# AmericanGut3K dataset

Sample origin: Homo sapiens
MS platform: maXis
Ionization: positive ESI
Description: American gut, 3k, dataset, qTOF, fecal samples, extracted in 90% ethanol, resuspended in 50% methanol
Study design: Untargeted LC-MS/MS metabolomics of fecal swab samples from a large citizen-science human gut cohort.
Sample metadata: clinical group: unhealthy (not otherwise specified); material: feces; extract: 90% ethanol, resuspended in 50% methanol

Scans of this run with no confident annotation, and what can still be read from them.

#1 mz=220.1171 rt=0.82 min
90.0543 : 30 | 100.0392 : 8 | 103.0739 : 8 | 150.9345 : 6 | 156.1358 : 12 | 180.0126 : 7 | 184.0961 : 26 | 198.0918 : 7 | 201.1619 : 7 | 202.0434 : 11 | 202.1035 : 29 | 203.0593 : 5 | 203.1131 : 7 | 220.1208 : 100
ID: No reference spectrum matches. No formula scored well. Mass differences fit 2 H2O to 184.0961. Fragments with one fitting formula: 100.0392 C4H6NO2+, 90.0543 C3H8NO2+.

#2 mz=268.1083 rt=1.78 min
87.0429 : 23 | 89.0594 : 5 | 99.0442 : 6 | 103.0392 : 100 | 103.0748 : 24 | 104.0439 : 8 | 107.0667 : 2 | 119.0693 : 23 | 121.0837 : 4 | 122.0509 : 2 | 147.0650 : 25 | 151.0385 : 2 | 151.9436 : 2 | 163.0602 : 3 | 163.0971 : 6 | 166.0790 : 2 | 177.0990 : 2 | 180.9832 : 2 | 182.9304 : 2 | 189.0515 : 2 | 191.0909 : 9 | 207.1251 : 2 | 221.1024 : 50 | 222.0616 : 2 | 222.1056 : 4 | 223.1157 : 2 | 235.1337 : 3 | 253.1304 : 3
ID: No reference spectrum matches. No formula scored well. Fragments with one fitting formula: 103.0748 C5H11O2+, 99.0442 C5H7O2+.

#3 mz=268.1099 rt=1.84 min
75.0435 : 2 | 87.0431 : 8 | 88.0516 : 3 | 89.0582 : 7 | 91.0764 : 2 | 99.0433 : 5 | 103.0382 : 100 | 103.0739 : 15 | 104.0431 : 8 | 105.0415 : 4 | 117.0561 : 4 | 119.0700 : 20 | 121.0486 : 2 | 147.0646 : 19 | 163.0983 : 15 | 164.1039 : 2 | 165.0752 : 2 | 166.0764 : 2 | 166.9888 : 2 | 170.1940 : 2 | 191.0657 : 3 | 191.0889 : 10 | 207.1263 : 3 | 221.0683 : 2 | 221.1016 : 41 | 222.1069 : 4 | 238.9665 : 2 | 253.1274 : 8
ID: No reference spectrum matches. No formula scored well.

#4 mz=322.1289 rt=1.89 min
121.0603 : 3 | 128.0490 : 3 "C9H6N+" | 128.0700 : 2 "C6H10NO2+" | 130.0632 : 6 | 149.0336 : 3 "C7H5N2O2+" | 162.0238 : 4 | 163.0635 : 2 | 165.0746 : 2 | 171.1408 : 3 | 192.0629 : 19 "C8H8N4O2+•" | 193.0716 : 37 "C8H9N4O2+ (*C1NC(=O)C(=Cc2cnc[nH]2)NC1=O)" | 194.0749 : 10 | 204.0185 : 2 | 205.0175 : 2 | 212.9962 : 2 | 216.9151 : 1 | 231.1500 : 2 | 235.0965 : 2 "C14H11N4+" | 237.0937 : 3 | 251.0079 : 4 | 273.9709 : 3 | 294.1207 : 2 | 298.9049 : 2 | 299.0649 : 2 | 305.1069 : 3 | 320.1253 : 2 | 322.1300 : 100 "precursor"
ID: [M+H]+ of C17H15N5O2, probably 11S-(-)-penilloid A, O=C1NC(Cc2c[nH]c3ccccc23)C(=O)NC1=Cc1cnc[nH]1. Likely class: Carboxylic acids and derivatives. (p = 0.79).
Structure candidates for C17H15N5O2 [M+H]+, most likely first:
11S-(-)-penilloid A, O=C1NC(Cc2c[nH]c3ccccc23)C(=O)NC1=Cc1cnc[nH]1, p=0.79
none of these, p=0.21

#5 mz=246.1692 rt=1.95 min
85.0282 : 51 "C4H5O2+" | 142.0863 : 3 "C7H12NO2+" | 157.9732 : 6 | 187.0983 : 24 | 189.0435 : 5 | 230.9446 : 5 | 246.1706 : 100 "precursor"
ID: Ion formula C12H24NO4+; adduct and structure open. A better scan would help confirm this. (p = 0.93)

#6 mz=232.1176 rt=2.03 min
86.0954 : 5 "C5H12N+" | 87.0432 : 12 "C4H7O2+" | 95.0484 : 4 "C6H7O+" | 102.0574 : 35 | 113.0596 : 71 "C6H9O2+" | 120.0650 : 100 "C4H10NO3+" | 121.0643 : 6 "C8H9O+" | 128.0695 : 11 "C6H10NO2+" | 164.9807 : 3 | 209.9468 : 6 | 209.9698 : 7 | 215.0669 : 5 | 232.1191 : 20 "precursor"
ID: Ion C10H18NO5+, likely [M+H]+ of C10H17NO5; structure open. A better scan would help confirm this. (p = 0.85).
Structure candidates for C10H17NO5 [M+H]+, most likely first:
CC(=CC(=O)N(O)CCCC(=O)O)CCO (in silico), p=0.17
none of these, p=0.83

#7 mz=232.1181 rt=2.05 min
87.0435 : 7 "C4H7O2+" | 95.0473 : 9 | 102.0533 : 47 | 113.0596 : 71 "C6H9O2+" | 114.0603 : 5 | 120.0374 : 3 | 120.0656 : 100 "C4H10NO3+" | 121.0675 : 6 | 128.0711 : 7 "C6H10NO2+" | 130.0480 : 4 | 155.9718 : 3 | 162.9956 : 2 | 207.0375 : 2 | 214.1015 : 4 | 232.1189 : 40 "precursor"
ID: Ion C10H18NO5+, likely [M+H]+ of C10H17NO5; structure open. Likely class: Carboxylic acids and derivatives. A better scan would help confirm this. (p = 0.91).
Structure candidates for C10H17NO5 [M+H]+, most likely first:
CC(=O)CCCC(=O)NC(C(=O)O)C(C)O (in silico), p=0.14
4-hydroxy-2-(5-oxohexanoylamino)butanoic acid, CC(=O)CCCC(=O)NC(CCO)C(=O)O, p=0.03
none of these, p=0.83

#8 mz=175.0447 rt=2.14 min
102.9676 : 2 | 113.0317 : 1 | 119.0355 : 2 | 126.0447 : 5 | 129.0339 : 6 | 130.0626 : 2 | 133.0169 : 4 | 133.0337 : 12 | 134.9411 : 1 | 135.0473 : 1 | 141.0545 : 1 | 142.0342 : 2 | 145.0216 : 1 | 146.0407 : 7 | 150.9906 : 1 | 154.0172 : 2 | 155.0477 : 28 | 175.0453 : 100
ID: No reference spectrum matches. No formula scored well. Mass differences fit C2H2O to 133.0337.
